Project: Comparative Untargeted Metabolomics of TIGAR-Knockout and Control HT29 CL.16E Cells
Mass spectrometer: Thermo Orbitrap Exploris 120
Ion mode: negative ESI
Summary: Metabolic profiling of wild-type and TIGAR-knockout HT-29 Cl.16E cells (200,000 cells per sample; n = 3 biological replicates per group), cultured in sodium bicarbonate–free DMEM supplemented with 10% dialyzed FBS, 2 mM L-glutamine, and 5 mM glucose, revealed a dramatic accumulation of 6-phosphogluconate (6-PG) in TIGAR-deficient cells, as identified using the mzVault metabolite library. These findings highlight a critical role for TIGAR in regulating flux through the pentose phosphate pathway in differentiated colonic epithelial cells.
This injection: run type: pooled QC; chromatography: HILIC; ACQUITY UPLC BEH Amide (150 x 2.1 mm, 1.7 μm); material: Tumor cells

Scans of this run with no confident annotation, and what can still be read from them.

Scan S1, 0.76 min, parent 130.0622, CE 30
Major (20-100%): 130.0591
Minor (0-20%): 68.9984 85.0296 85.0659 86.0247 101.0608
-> Best ion formula, uncertain: C4H8N3O2-.

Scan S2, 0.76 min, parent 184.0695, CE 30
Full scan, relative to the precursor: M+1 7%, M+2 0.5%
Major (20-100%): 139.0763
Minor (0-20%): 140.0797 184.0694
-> Ion C9H11O4-, likely [M-H]- of C9H12O4; structure open. The selected precursor is its M+1 isotope peak. (p = 0.92)

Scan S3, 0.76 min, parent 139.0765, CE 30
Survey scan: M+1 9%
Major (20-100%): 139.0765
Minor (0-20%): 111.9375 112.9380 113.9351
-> Best ion formula, uncertain: C8H11O2-.

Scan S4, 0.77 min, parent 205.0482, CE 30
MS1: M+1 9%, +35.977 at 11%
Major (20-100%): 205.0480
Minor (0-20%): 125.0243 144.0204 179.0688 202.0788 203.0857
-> The ion is C9H10NaO4-. This ion alone may not settle the call.

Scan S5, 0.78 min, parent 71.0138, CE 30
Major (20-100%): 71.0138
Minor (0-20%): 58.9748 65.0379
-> The ion is C3H3O2-. A better scan would help confirm this.

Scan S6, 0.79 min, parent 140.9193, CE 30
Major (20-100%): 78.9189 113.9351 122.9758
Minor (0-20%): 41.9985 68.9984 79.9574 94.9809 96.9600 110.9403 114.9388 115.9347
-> Likely inorganic or metal-containing ion. (p = 0.80)

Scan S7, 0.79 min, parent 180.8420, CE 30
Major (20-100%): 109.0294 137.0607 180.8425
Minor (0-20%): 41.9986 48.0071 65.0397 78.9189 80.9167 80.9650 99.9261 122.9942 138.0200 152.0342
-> Not annotated. The spectrum may be mixed.

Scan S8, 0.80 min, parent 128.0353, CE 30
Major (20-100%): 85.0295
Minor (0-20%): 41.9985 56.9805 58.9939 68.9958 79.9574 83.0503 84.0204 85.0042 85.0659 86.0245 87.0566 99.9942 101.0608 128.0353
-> Best ion formula, uncertain: C5H6NO3-. A better scan would help confirm this. (p = 0.85).
Peak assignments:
- 128.0353 precursor
- 85.0295 C4H5O2- loss of HNCO

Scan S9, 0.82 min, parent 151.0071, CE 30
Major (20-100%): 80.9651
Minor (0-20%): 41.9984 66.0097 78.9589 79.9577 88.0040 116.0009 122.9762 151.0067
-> Likely 3-oxobutane-1-sulfonic acid, CC(=O)CCS(=O)(=O)O (C4H8O4S, [M-H]-). Class: Organic sulfonic acids and derivatives. (p = 0.76).
Peak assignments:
- 151.0067 precursor
- 80.9651 HO3S- loss of C4H6O
Structure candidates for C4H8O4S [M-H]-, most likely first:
- 3-oxobutane-1-sulfonic acid, CC(=O)CCS(=O)(=O)O, p=0.76
- other, p=0.24

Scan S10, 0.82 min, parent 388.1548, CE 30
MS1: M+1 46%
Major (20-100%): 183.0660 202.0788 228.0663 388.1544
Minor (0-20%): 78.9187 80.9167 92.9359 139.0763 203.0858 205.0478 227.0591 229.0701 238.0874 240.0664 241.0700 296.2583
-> Tentative formulas, best first: C24H22NO4- (score 0.37, explains 68%).

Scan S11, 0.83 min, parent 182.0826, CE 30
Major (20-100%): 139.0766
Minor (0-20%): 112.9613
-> Ion C9H12NO3-, likely [M-H]- of C9H13NO3; structure open. (p = 0.98).
Peak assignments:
- 139.0766 C8H11O2- loss of HNCO

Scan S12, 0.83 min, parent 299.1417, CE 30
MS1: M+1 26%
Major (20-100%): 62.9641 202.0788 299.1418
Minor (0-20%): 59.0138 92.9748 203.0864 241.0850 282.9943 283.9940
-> Tentative formulas, best first: C15H24O4P- (score 0.79, explains 52%). The first would be C15H25O4P as [M-H]-.

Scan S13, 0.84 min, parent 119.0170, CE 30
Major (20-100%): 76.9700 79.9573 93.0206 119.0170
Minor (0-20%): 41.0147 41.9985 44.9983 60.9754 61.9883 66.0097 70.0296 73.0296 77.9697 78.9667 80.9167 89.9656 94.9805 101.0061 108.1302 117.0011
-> Losses from the precursor: H2O to 101.0061, C3H6 to 76.9700. Fragments with one fitting formula: 73.0296 C3H5O2-.

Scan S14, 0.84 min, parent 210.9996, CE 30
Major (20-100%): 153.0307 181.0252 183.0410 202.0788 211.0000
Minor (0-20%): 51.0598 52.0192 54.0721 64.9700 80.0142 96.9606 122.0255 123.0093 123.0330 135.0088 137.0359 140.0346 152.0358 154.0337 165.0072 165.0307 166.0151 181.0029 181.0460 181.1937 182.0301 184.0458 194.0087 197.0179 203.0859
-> Ion C7H3N2O6-, likely [M-H]- of C7H4N2O6; structure open. Much of the strong signal is not assigned to this ion. The spectrum may be mixed.

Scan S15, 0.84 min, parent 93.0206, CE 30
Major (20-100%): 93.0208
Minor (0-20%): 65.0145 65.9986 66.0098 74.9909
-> Ion C3HN4-, likely [M-H]- of C3H2N4; structure open. The spectrum may be mixed.
